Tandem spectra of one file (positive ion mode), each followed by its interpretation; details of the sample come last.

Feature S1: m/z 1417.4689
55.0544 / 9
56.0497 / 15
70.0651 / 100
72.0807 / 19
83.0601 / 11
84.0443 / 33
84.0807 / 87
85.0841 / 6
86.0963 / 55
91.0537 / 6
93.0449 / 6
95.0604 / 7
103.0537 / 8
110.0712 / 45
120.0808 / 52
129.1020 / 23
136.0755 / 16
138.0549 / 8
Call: Fragments with one fitting formula: 138.0549 C7H8NO2+, 136.0755 C8H10NO+, 129.1020 C6H13N2O+, 120.0808 C8H10N+, 110.0712 C5H8N3+, 103.0537 C8H7+, 95.0604 C5H7N2+, 93.0449 C5H5N2+, 91.0537 C7H7+, 86.0963 C5H12N+, 84.0807 C5H10N+, 84.0443 C4H6NO+, 83.0601 C4H7N2+, 72.0807 C4H10N+, 70.0651 C4H8N+, 56.0497 C3H6N+, 55.0544 C4H7+. Often a marker: 136.0755 (tyrosine immonium), 120.0808 (phenylalanine immonium), 110.0712 (histidine immonium); isomers are possible. Elutes at 5.3 min.

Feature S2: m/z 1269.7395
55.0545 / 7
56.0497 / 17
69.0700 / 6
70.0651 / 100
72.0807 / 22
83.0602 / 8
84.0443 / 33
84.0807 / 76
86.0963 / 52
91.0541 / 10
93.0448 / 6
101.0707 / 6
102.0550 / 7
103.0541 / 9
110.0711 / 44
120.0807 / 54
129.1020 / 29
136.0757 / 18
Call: Fragments with one fitting formula: 136.0757 C8H10NO+, 129.1020 C6H13N2O+, 120.0807 C8H10N+, 110.0711 C5H8N3+, 103.0541 C8H7+, 102.0550 C4H8NO2+, 101.0707 C4H9N2O+, 93.0448 C5H5N2+, 91.0541 C7H7+, 86.0963 C5H12N+, 84.0807 C5H10N+, 84.0443 C4H6NO+, 83.0602 C4H7N2+, 72.0807 C4H10N+, 70.0651 C4H8N+, 69.0700 C5H9+, 56.0497 C3H6N+, 55.0545 C4H7+. Often a marker: 136.0757 (tyrosine immonium), 120.0807 (phenylalanine immonium), 110.0711 (histidine immonium); isomers are possible. Elutes at 5.3 min.

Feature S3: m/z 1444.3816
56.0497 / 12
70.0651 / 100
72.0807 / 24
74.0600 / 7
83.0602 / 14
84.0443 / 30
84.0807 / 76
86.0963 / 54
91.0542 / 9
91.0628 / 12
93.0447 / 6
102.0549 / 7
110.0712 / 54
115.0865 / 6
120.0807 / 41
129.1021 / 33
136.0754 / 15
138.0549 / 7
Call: Fragments with one fitting formula: 138.0549 C7H8NO2+, 136.0754 C8H10NO+, 129.1021 C6H13N2O+, 120.0807 C8H10N+, 115.0865 C5H11N2O+, 110.0712 C5H8N3+, 102.0549 C4H8NO2+, 93.0447 C5H5N2+, 91.0542 C7H7+, 86.0963 C5H12N+, 84.0807 C5H10N+, 84.0443 C4H6NO+, 83.0602 C4H7N2+, 74.0600 C3H8NO+, 72.0807 C4H10N+, 70.0651 C4H8N+, 56.0497 C3H6N+. Often a marker: 136.0754 (tyrosine immonium), 120.0807 (phenylalanine immonium), 110.0712 (histidine immonium); isomers are possible. Elutes at 5.4 min.

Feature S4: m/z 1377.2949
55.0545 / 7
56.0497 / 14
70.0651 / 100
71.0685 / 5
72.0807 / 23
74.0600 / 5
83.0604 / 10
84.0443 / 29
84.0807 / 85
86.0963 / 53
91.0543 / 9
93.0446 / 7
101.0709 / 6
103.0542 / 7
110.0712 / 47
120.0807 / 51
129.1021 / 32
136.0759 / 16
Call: Fragments with one fitting formula: 136.0759 C8H10NO+, 129.1021 C6H13N2O+, 120.0807 C8H10N+, 110.0712 C5H8N3+, 103.0542 C8H7+, 101.0709 C4H9N2O+, 93.0446 C5H5N2+, 91.0543 C7H7+, 86.0963 C5H12N+, 84.0807 C5H10N+, 84.0443 C4H6NO+, 83.0604 C4H7N2+, 74.0600 C3H8NO+, 72.0807 C4H10N+, 70.0651 C4H8N+, 56.0497 C3H6N+, 55.0545 C4H7+. Often a marker: 136.0759 (tyrosine immonium), 120.0807 (phenylalanine immonium), 110.0712 (histidine immonium); isomers are possible. Elutes at 5.4 min.

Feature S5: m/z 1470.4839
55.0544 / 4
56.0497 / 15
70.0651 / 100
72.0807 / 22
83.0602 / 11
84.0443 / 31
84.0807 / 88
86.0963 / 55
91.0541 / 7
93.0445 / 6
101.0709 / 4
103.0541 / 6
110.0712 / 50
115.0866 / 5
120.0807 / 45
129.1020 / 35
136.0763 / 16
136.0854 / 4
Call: Fragments with one fitting formula: 129.1020 C6H13N2O+, 120.0807 C8H10N+, 115.0866 C5H11N2O+, 110.0712 C5H8N3+, 103.0541 C8H7+, 93.0445 C5H5N2+, 91.0541 C7H7+, 86.0963 C5H12N+, 84.0807 C5H10N+, 84.0443 C4H6NO+, 83.0602 C4H7N2+, 72.0807 C4H10N+, 70.0651 C4H8N+, 56.0497 C3H6N+. Often a marker: 120.0807 (phenylalanine immonium), 110.0712 (histidine immonium), 86.0963 (leucine or isoleucine immonium); isomers are possible. Elutes at 5.4 min.

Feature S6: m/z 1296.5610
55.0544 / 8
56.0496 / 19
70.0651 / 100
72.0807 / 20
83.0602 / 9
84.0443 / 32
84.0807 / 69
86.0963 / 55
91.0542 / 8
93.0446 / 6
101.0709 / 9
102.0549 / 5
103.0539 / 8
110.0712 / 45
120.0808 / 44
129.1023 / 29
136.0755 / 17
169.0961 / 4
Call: Fragments with one fitting formula: 136.0755 C8H10NO+, 129.1023 C6H13N2O+, 120.0808 C8H10N+, 110.0712 C5H8N3+, 103.0539 C8H7+, 102.0549 C4H8NO2+, 101.0709 C4H9N2O+, 93.0446 C5H5N2+, 91.0542 C7H7+, 86.0963 C5H12N+, 84.0807 C5H10N+, 84.0443 C4H6NO+, 83.0602 C4H7N2+, 72.0807 C4H10N+, 70.0651 C4H8N+, 56.0496 C3H6N+, 55.0544 C4H7+. Often a marker: 136.0755 (tyrosine immonium), 120.0808 (phenylalanine immonium), 110.0712 (histidine immonium); isomers are possible. Elutes at 5.4 min.

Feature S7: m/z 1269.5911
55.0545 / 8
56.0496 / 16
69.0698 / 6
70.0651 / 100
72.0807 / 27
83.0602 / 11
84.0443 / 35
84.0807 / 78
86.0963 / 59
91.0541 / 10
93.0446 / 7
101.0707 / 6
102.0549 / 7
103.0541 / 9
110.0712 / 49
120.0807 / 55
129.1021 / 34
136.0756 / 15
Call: Fragments with one fitting formula: 136.0756 C8H10NO+, 129.1021 C6H13N2O+, 120.0807 C8H10N+, 110.0712 C5H8N3+, 103.0541 C8H7+, 102.0549 C4H8NO2+, 101.0707 C4H9N2O+, 93.0446 C5H5N2+, 91.0541 C7H7+, 86.0963 C5H12N+, 84.0807 C5H10N+, 84.0443 C4H6NO+, 83.0602 C4H7N2+, 72.0807 C4H10N+, 70.0651 C4H8N+, 69.0698 C5H9+, 56.0496 C3H6N+, 55.0545 C4H7+. Often a marker: 120.0807 (phenylalanine immonium), 110.0712 (histidine immonium), 86.0963 (leucine or isoleucine immonium); isomers are possible. Elutes at 5.4 min.

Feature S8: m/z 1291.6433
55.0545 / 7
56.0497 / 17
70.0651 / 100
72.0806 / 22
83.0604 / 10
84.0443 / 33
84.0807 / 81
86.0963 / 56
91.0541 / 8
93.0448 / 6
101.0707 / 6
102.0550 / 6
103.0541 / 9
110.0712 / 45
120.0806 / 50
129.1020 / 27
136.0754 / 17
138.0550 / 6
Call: Fragments with one fitting formula: 138.0550 C7H8NO2+, 136.0754 C8H10NO+, 129.1020 C6H13N2O+, 120.0806 C8H10N+, 110.0712 C5H8N3+, 103.0541 C8H7+, 102.0550 C4H8NO2+, 101.0707 C4H9N2O+, 93.0448 C5H5N2+, 91.0541 C7H7+, 86.0963 C5H12N+, 84.0807 C5H10N+, 84.0443 C4H6NO+, 83.0604 C4H7N2+, 72.0806 C4H10N+, 70.0651 C4H8N+, 56.0497 C3H6N+, 55.0545 C4H7+. Often a marker: 136.0754 (tyrosine immonium), 120.0806 (phenylalanine immonium), 110.0712 (histidine immonium); isomers are possible. Elutes at 5.4 min.

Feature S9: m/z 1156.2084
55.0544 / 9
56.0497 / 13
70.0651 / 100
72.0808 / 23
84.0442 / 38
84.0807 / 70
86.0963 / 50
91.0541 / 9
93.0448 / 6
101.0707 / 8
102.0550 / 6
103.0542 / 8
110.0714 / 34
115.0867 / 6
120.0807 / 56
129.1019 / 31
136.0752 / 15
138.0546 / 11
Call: Fragments with one fitting formula: 138.0546 C7H8NO2+, 136.0752 C8H10NO+, 129.1019 C6H13N2O+, 120.0807 C8H10N+, 115.0867 C5H11N2O+, 110.0714 C5H8N3+, 103.0542 C8H7+, 102.0550 C4H8NO2+, 101.0707 C4H9N2O+, 93.0448 C5H5N2+, 91.0541 C7H7+, 86.0963 C5H12N+, 84.0807 C5H10N+, 84.0442 C4H6NO+, 72.0808 C4H10N+, 70.0651 C4H8N+, 56.0497 C3H6N+, 55.0544 C4H7+. Often a marker: 136.0752 (tyrosine immonium), 120.0807 (phenylalanine immonium), 110.0714 (histidine immonium); isomers are possible. Elutes at 5.4 min.

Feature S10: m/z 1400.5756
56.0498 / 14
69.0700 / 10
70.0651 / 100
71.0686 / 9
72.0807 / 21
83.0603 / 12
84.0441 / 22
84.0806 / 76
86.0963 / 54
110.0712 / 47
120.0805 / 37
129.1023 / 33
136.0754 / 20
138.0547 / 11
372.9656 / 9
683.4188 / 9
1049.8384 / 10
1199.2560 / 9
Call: Fragments with one fitting formula: 138.0547 C7H8NO2+, 136.0754 C8H10NO+, 129.1023 C6H13N2O+, 120.0805 C8H10N+, 110.0712 C5H8N3+, 86.0963 C5H12N+, 84.0806 C5H10N+, 84.0441 C4H6NO+, 83.0603 C4H7N2+, 72.0807 C4H10N+, 70.0651 C4H8N+, 69.0700 C5H9+, 56.0498 C3H6N+. Often a marker: 136.0754 (tyrosine immonium), 120.0805 (phenylalanine immonium), 110.0712 (histidine immonium); isomers are possible. Elutes at 5.4 min.

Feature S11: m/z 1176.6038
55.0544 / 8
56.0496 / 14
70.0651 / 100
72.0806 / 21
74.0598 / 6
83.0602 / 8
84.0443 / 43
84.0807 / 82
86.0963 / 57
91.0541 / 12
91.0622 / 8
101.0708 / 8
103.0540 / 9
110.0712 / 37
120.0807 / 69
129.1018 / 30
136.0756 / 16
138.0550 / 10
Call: Fragments with one fitting formula: 138.0550 C7H8NO2+, 136.0756 C8H10NO+, 129.1018 C6H13N2O+, 120.0807 C8H10N+, 110.0712 C5H8N3+, 103.0540 C8H7+, 101.0708 C4H9N2O+, 91.0541 C7H7+, 86.0963 C5H12N+, 84.0807 C5H10N+, 84.0443 C4H6NO+, 83.0602 C4H7N2+, 74.0598 C3H8NO+, 72.0806 C4H10N+, 70.0651 C4H8N+, 56.0496 C3H6N+, 55.0544 C4H7+. Often a marker: 136.0756 (tyrosine immonium), 120.0807 (phenylalanine immonium), 110.0712 (histidine immonium); isomers are possible. Elutes at 5.4 min.

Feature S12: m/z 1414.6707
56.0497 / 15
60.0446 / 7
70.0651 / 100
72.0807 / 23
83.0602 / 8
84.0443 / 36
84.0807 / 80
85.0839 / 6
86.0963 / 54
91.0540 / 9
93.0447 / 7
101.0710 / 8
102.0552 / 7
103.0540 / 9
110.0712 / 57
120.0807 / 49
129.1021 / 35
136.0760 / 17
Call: Fragments with one fitting formula: 136.0760 C8H10NO+, 129.1021 C6H13N2O+, 120.0807 C8H10N+, 110.0712 C5H8N3+, 103.0540 C8H7+, 102.0552 C4H8NO2+, 101.0710 C4H9N2O+, 93.0447 C5H5N2+, 91.0540 C7H7+, 86.0963 C5H12N+, 84.0807 C5H10N+, 84.0443 C4H6NO+, 83.0602 C4H7N2+, 72.0807 C4H10N+, 70.0651 C4H8N+, 60.0446 C2H6NO+, 56.0497 C3H6N+. Often a marker: 136.0760 (tyrosine immonium), 120.0807 (phenylalanine immonium), 110.0712 (histidine immonium); isomers are possible. Elutes at 5.4 min.

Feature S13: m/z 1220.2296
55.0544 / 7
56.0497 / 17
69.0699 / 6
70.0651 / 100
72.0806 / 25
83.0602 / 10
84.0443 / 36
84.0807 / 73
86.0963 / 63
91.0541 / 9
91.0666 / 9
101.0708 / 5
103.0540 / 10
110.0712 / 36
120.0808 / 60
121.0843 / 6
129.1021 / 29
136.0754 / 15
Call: Fragments with one fitting formula: 136.0754 C8H10NO+, 129.1021 C6H13N2O+, 120.0808 C8H10N+, 110.0712 C5H8N3+, 103.0540 C8H7+, 101.0708 C4H9N2O+, 91.0541 C7H7+, 86.0963 C5H12N+, 84.0807 C5H10N+, 84.0443 C4H6NO+, 83.0602 C4H7N2+, 72.0806 C4H10N+, 70.0651 C4H8N+, 69.0699 C5H9+, 56.0497 C3H6N+, 55.0544 C4H7+. Often a marker: 136.0754 (tyrosine immonium), 120.0808 (phenylalanine immonium), 110.0712 (histidine immonium); isomers are possible. Elutes at 5.5 min.

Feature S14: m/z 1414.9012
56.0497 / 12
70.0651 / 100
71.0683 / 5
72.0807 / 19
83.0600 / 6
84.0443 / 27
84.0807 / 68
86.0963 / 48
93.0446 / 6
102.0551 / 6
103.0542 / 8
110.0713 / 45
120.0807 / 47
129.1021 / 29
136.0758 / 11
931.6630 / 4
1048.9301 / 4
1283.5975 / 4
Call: Best ion formula, uncertain: C69H120N15O16+. Class: Polypeptides. Elutes at 5.5 min.
Fragment ions: 56.0497: C3H6N+ | 70.0651: C4H8N+ | 72.0807: C4H10N+ | 83.0600: C4H7N2+ | 84.0443: C4H6NO+ | 84.0807: C5H10N+ | 86.0963: C5H12N+ | 93.0446: C5H5N2+ | 102.0551: C4H8NO2+ | 103.0542: C8H7+ | 110.0713: C5H8N3+ | 120.0807: C8H10N+ | 129.1021: C6H13N2O+ | 136.0758: C8H10NO+

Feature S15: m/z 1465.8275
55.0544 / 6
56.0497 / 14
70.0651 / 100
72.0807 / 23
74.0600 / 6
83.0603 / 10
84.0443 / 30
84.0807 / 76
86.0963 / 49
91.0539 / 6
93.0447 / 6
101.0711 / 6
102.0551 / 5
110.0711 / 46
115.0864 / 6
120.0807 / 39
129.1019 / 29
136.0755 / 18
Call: Fragments with one fitting formula: 136.0755 C8H10NO+, 129.1019 C6H13N2O+, 120.0807 C8H10N+, 115.0864 C5H11N2O+, 110.0711 C5H8N3+, 102.0551 C4H8NO2+, 101.0711 C4H9N2O+, 93.0447 C5H5N2+, 91.0539 C7H7+, 86.0963 C5H12N+, 84.0807 C5H10N+, 84.0443 C4H6NO+, 83.0603 C4H7N2+, 74.0600 C3H8NO+, 72.0807 C4H10N+, 70.0651 C4H8N+, 56.0497 C3H6N+, 55.0544 C4H7+. Often a marker: 136.0755 (tyrosine immonium), 120.0807 (phenylalanine immonium), 110.0711 (histidine immonium); isomers are possible. Elutes at 5.5 min.

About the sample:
Sample origin: Mus musculus
MS platform: Q Exactive
Material: blood serum
Extract: 70% methanol
Dataset: BAAT knockout mouse metabolome
